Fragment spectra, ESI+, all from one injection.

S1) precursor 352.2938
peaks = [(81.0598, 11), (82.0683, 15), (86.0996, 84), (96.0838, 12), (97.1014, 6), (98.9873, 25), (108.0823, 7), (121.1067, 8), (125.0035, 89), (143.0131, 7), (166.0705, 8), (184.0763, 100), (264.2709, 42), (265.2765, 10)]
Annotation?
By mass alone: 108.0823 C7H10N+, 97.1014 C7H13+. Formula: undetermined. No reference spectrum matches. RT = 279 s

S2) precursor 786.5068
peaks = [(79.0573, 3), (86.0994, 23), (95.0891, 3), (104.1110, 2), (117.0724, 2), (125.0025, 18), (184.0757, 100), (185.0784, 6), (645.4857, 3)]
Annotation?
Ion formula probably C45H73NO8P+. This scan alone may not settle the call. RT = 274 s.
Fragment ions: m/z 184.0757 C12H10NO+

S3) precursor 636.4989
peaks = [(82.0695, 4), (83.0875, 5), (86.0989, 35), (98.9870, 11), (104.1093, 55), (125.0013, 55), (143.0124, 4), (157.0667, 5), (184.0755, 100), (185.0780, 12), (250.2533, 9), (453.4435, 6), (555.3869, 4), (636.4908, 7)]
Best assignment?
A weak lead: LPC 26:0, C34H70NO7P, [M+H]+. RT = 280 s.
Fragment ions: m/z 125.0013 C2H6O4P+; m/z 184.0755 C12H10NO+; m/z 250.2533 C17H32N+; m/z 453.4435 C33H57+ loss of CH14NO7P; m/z 636.4908 precursor

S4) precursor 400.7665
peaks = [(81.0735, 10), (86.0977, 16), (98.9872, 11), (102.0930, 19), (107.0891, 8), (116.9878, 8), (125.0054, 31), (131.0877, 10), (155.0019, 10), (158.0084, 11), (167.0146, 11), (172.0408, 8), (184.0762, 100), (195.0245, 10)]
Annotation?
By mass alone: 102.0930 C5H12NO+, 86.0977 C5H12N+. Formula: undetermined. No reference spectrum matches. RT = 279 s

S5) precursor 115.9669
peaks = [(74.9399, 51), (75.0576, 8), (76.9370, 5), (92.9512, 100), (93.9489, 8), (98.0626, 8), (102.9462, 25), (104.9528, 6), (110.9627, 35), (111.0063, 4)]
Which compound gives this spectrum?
Likely inorganic or metal-containing ion. RT = 288 s

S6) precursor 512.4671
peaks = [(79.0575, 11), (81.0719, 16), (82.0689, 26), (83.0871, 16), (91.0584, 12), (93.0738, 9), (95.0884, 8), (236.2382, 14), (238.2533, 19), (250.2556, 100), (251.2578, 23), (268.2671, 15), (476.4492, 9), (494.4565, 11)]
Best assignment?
Ion formula probably C31H62NO4+. RT = 292 s.
Fragment ions: m/z 83.0871 C6H11+; m/z 236.2382 C16H30N+; m/z 238.2533 C16H32N+; m/z 250.2556 C17H32N+; m/z 476.4492 C31H58NO2+ loss of 2 H2O; m/z 494.4565 C31H60NO3+ loss of H2O

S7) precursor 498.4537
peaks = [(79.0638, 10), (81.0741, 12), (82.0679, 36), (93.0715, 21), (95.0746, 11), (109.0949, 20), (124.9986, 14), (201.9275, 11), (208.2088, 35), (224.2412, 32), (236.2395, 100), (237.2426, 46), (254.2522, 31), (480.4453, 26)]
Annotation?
Ion formula probably C30H60NO4+. Some main peaks are unassigned, so the spectrum may be mixed. RT = 273 s

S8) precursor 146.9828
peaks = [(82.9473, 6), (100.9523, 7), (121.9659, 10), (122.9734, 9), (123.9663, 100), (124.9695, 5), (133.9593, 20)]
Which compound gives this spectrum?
Likely inorganic or metal-containing ion. Possibly formed in the source. RT = 288 s

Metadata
Organism: Mus musculus
Acquired on: maXis
Study design: Mice were infected with Leishmania major in the footpad, and infected and uninfected footpad tissue was collected to profile host metabolite changes in cutaneous leishmaniasis. Tissue was extracted with aqueous and organic solvents and analysed by untargeted LC-MS/MS.
Preparation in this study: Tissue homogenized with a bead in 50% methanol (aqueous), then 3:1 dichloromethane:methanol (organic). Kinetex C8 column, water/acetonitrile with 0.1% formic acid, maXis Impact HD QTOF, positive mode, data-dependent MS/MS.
Material: ear tissue
Title: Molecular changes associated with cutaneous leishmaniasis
